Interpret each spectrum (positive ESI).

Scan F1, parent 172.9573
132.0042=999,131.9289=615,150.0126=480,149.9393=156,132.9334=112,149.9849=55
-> Likely inorganic or metal-containing ion. A better scan would help confirm this. (p = 0.76). Retention time: 3.3 min.

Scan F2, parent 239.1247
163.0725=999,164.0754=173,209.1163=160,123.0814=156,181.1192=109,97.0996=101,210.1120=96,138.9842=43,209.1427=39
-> Ion formula probably C11H20NaO4+. A better scan would help confirm this. (p = 0.83). Retention time: 3.4 min.
Peak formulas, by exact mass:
181.1192: C9H18NaO2+ (C2H2O2 lost)
163.0725: C8H12NaO2+ (C3H8O2 lost)
123.0814: C8H11O+

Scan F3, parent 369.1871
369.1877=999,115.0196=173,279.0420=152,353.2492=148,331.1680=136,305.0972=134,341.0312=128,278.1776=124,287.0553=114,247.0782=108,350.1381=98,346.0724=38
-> Ion formula C13H26N6NaO5+; adduct and structure open. This ion alone may not settle the call. Retention time: 3.4 min.

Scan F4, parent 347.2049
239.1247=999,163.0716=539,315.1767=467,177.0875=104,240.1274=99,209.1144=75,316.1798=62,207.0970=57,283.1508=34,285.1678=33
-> Tentatively COCNc1nc(N(COC)COC)nc(N(COC)COC)n1 (C13H26N6O5, [M+H]+). (p = 0.68). Retention time: 3.4 min.
Peak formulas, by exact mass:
315.1767: C12H23N6O4+ (CH4O lost)
239.1247: C11H17N3O3+•
209.1144: C7H17N2O5+
207.0970: C7H15N2O5+
Structure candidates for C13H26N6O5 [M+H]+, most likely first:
0.68 COCNc1nc(N(COC)COC)nc(N(COC)COC)n1
0.32 not listed

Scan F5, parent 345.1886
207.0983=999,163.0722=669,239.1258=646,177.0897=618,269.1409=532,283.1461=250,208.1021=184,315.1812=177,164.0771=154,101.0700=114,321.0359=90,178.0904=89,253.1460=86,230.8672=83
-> Low-mass fragments fit 101.0700 C4H9N2O+. No confident formula. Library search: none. Retention time: 3.4 min.

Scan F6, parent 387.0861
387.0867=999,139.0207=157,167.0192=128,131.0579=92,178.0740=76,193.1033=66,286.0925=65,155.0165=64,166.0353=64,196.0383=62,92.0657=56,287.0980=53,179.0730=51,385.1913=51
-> Candidate ion formulas, none certain: C15H19N2O8S+, score 0.33. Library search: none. Retention time: 3.4 min.

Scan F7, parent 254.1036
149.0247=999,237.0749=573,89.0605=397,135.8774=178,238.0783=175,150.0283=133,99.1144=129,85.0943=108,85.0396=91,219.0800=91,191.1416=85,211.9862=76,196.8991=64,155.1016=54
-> Ion formula probably C12H16NO5+. A better scan would help confirm this. (p = 0.74). Retention time: 3.5 min.
Peak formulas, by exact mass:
237.0749: C12H13O5+ (NH3 lost)
89.0605: C4H9O2+

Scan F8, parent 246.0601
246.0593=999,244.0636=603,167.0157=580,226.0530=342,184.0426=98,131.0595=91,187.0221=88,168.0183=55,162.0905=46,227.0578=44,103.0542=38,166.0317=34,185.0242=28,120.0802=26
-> Ion formula C10H13FNO3S+; adduct and structure open. (p = 0.99). Retention time: 3.5 min.
Peak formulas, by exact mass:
246.0593: C10H13FNO3S+ precursor
226.0530: C10H12NO3S+ (HF lost)
187.0221: C8H8FO2S+ (C2H5NO lost)
167.0157: C8H7O2S+ (C2H6FNO lost)
166.0317: C8H8NOS+ (C2H5FO2 lost)
162.0905: C10H12NO+ (HFO2S lost)
120.0802: C8H10N+

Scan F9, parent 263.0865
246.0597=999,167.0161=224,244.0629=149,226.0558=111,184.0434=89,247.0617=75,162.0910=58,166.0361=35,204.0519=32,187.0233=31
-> Likely 4-(2-acetamidoethyl)benzenesulfonyl fluoride, CC(=O)NCCc1ccc(S(=O)(=O)F)cc1 (C10H12FNO3S, [M+NH4]+). (p = 0.73). Retention time: 3.5 min.
Peak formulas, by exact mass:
246.0597: C10H13FNO3S+ (NH3 lost)
226.0558: C10H11FN2OS+•
162.0910: C10H12NO+
Structure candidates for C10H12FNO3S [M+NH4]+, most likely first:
0.73 4-(2-acetamidoethyl)benzenesulfonyl fluoride, CC(=O)NCCc1ccc(S(=O)(=O)F)cc1
0.27 not listed

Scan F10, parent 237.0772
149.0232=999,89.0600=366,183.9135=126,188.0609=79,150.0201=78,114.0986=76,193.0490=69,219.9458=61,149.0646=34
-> Ion formula probably C12H13O5+. (p = 0.85). Retention time: 3.5 min.
Peak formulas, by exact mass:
193.0490: C10H9O4+ (C2H4O lost)
149.0232: C8H5O3+ (C4H8O2 lost)
89.0600: C4H9O2+
Structure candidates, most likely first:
0.30 2-[2-(2-hydroxyethoxy)ethoxycarbonyl]benzoic acid, O=C(O)c1ccccc1C(=O)OCCOCCO as [M+H-H2O]+
0.06 O=C1OCCOCCOC(=O)c2ccccc21 as [M+H]+
0.05 bis(2-hydroxyethyl) benzene-1,2-dicarboxylate, O=C(OCCO)c1ccccc1C(=O)OCCO as [M+H-H2O]+
0.04 O=C1OCCOCCOC(=O)c2ccc1cc2 as [M+H]+
0.04 2-(2-ethenoxyethoxycarbonyl)benzoic acid, C=COCCOC(=O)c1ccccc1C(=O)O as [M+H]+
0.51 not listed

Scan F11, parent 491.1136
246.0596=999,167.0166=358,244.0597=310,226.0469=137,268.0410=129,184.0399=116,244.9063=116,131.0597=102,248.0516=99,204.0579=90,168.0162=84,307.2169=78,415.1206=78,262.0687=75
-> Ion formula probably C20H25F2N2O6S2+. This ion alone may not settle the call. (p = 0.73). Retention time: 3.6 min.
Peak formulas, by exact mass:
226.0469: C14H6F2N+
131.0597: C8H7N2+

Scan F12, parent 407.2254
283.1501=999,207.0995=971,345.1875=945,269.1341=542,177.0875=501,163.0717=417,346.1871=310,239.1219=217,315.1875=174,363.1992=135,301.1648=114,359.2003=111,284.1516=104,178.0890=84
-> Ion formula probably C15H31N6O7+. (p = 0.63). Retention time: 3.6 min.
Peak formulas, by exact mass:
363.1992: C13H27N6O6+ (C2H4O lost)
345.1875: C13H25N6O5+ (C2H6O2 lost)
315.1875: C10H27N4O7+ (C5H4N2 lost)
301.1648: C13H23N3O5+•
283.1501: C10H23N2O7+
269.1341: C9H21N2O7+
207.0995: C8H11N6O+
Structure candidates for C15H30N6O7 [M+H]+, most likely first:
0.26 COCOCN(COC)c1nc(N(CO)COC)nc(N(COC)COC)n1
0.74 not listed

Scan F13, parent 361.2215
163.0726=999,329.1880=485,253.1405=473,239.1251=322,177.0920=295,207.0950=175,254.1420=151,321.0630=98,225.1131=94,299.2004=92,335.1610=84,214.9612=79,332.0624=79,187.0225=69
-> Likely formula C14H28N6O5 ([M+H]+, ion C14H29N6O5+). A better scan would help confirm this. (p = 0.75). Retention time: 3.7 min.
Peak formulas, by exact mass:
253.1405: C12H19N3O3+•
239.1251: C11H17N3O3+•
163.0726: C6H7N6+
Structure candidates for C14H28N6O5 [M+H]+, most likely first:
0.07 CCN(COC)c1nc(N(CO)COC)nc(N(COC)COC)n1
0.03 COCN(COC)c1nc(N(C)CCO)nc(N(COC)COC)n1
0.03 COCN(C)c1nc(N(CCO)COC)nc(N(COC)COC)n1
0.03 COCN(C)c1nc(N(CCO)COC)nc(N(CCO)COC)n1
0.84 not listed

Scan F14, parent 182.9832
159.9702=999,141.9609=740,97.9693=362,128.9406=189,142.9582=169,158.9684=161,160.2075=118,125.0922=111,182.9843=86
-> Likely inorganic or metal-containing ion. (p = 0.80). Retention time: 3.7 min.

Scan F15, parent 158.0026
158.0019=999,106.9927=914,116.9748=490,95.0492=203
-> Likely inorganic or metal-containing ion. A better scan would help confirm this. (p = 0.69). Retention time: 3.8 min.

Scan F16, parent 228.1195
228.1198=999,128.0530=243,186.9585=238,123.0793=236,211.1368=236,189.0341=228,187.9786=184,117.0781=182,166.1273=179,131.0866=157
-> Ion formula probably C9H19NNaO4+. This ion alone may not settle the call. Retention time: 3.8 min.

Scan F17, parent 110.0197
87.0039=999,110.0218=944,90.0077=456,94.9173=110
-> Reads as magnesium adduct ion (MgC2H7O2Na+). A better scan would help confirm this. (p = 0.80). Retention time: 3.8 min.

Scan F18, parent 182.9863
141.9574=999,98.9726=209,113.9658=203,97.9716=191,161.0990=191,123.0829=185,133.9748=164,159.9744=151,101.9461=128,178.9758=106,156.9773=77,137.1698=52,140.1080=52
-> Likely inorganic or metal-containing ion. A better scan would help confirm this. (p = 0.68). Retention time: 3.9 min.

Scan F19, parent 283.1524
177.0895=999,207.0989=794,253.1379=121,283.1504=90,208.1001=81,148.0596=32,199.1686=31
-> Ion formula probably C11H19N6O3+. Possibly formed in the source. (p = 0.85). Retention time: 3.9 min.
Peak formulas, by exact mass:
283.1504: C11H19N6O3+ precursor
207.0989: C8H11N6O+ (C3H8O2 lost)
177.0895: C9H11N3O+•

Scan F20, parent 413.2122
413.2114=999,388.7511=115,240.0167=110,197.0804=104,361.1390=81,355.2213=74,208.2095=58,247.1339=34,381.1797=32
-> Ion formula probably C15H30N6NaO6+. This ion alone may not settle the call. Retention time: 4.0 min.

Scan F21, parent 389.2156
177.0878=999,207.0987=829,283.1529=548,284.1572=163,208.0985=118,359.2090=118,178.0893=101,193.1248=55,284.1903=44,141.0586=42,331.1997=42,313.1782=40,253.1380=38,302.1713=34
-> Likely formula C15H28N6O6 ([M+H]+, ion C15H29N6O6+). (p = 0.84). Retention time: 4.0 min.
Peak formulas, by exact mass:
331.1997: C14H27N4O5+ (CH2N2O lost)
Structure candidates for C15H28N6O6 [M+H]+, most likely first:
0.10 COCN(COC)c1nc(N(COC)COC)nc(N2COC(C)OC2)n1
0.03 COCN(COC)c1nc(N(COC)COC)nc(N(COC)C(C)=O)n1 (in silico)
0.87 not listed

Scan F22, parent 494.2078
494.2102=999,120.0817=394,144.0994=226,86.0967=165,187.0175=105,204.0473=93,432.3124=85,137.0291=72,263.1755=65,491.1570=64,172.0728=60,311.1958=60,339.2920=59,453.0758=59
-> Low-mass fragments fit 120.0817 C8H10N+, 86.0967 C5H12N+. Often a marker: 120.0817 (phenylalanine immonium), 86.0967 (leucine or isoleucine immonium); isomers are possible. No confident formula. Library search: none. Retention time: 4.0 min.

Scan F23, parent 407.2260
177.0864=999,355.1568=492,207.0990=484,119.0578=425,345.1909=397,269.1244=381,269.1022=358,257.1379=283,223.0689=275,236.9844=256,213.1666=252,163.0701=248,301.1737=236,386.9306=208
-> Likely formula C15H30N6O7 ([M+H]+, ion C15H31N6O7+). A better scan would help confirm this. (p = 0.70). Retention time: 4.1 min.
Peak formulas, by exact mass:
207.0990: C8H11N6O+
177.0864: C6H13N2O4+
Structure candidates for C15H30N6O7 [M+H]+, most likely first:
0.31 COCOCN(COC)c1nc(N(CO)COC)nc(N(COC)COC)n1
0.69 not listed

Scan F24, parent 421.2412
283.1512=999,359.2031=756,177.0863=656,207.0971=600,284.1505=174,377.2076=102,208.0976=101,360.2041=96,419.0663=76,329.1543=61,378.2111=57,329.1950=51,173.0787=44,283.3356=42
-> Likely COCOCN(COC)c1nc(N(COC)COC)nc(N(COC)COC)n1 (C16H32N6O7, [M+H]+). (p = 0.72). Retention time: 4.1 min.
Peak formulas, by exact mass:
359.2031: C14H27N6O5+ (C2H6O2 lost)
283.1512: C10H23N2O7+
207.0971: C7H15N2O5+
177.0863: C6H13N2O4+
Structure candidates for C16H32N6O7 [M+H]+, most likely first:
0.72 COCOCN(COC)c1nc(N(COC)COC)nc(N(COC)COC)n1
0.28 not listed

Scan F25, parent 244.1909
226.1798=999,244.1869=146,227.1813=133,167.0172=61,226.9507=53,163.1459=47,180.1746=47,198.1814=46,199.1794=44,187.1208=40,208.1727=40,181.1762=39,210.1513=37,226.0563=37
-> Likely formula C13H25NO3 ([M+H]+, ion C13H26NO3+). A better scan would help confirm this. (p = 0.93). Retention time: 4.1 min.
Peak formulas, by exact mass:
226.1798: C13H24NO2+ (H2O lost)
180.1746: C12H22N+ (CH2O2 + H2O lost)

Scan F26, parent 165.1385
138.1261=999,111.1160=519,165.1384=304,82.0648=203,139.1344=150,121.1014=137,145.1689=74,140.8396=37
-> Likely formula C10H16N2 ([M+H]+, ion C10H17N2+). (p = 0.93). Retention time: 4.2 min.
Peak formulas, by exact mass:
165.1384: C10H17N2+ precursor
121.1014: C9H13+ (CH4N2 lost)
111.1160: C8H15+ (C2H2N2 lost)
82.0648: C5H8N+ (C5H9N lost)
Structure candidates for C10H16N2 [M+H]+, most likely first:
0.30 2,5-diisocyano-2,5-dimethylhexane, [C-]#[N+]C(C)(C)CCC(C)(C)[N+]#[C-]
0.15 1,8-diisocyanooctane, [C-]#[N+]CCCCCCCC[N+]#[C-]
0.11 2,2,5,5-tetramethylhexanedinitrile, CC(C)(C#N)CCC(C)(C)C#N
0.05 2,5-diisocyano-2,4-dimethylhexane, [C-]#[N+]C(C)C(C)CC(C)(C)[N+]#[C-]
0.39 not listed

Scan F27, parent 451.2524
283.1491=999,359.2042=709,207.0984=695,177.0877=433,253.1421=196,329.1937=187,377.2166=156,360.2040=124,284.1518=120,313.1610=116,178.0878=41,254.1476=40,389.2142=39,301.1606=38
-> Ion formula probably C17H35N6O8+. (p = 0.57). Retention time: 4.2 min.
Peak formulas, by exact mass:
377.2166: C14H29N6O6+ (C3H6O2 lost)
359.2042: C14H27N6O5+ (C3H8O3 lost)
313.1610: C11H25N2O8+
283.1491: C10H23N2O7+
Structure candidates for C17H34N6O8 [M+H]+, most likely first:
0.17 COCOCN(COC)c1nc(N(COC)COC)nc(N(COC)COCOC)n1
0.83 not listed

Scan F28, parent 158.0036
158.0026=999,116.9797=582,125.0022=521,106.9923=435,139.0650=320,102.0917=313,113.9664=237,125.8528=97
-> Likely inorganic or metal-containing ion. A better scan would help confirm this. (p = 0.60). Retention time: 4.3 min.

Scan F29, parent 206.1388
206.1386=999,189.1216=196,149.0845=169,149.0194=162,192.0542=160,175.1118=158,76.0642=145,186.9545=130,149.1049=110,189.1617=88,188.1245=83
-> Ion formula probably C9H20NO4+. A better scan would help confirm this. Retention time: 4.4 min.

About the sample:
Sample origin: Homo sapiens
Mass spectrometer: maXis
Method: C18 reverse phase, ESI positive, maXis
Dentition stage: Mixed
Material: saliva
Clinical group: healthy, caries free
Extract: methanol-water (4:1)
Study: Children Saliva
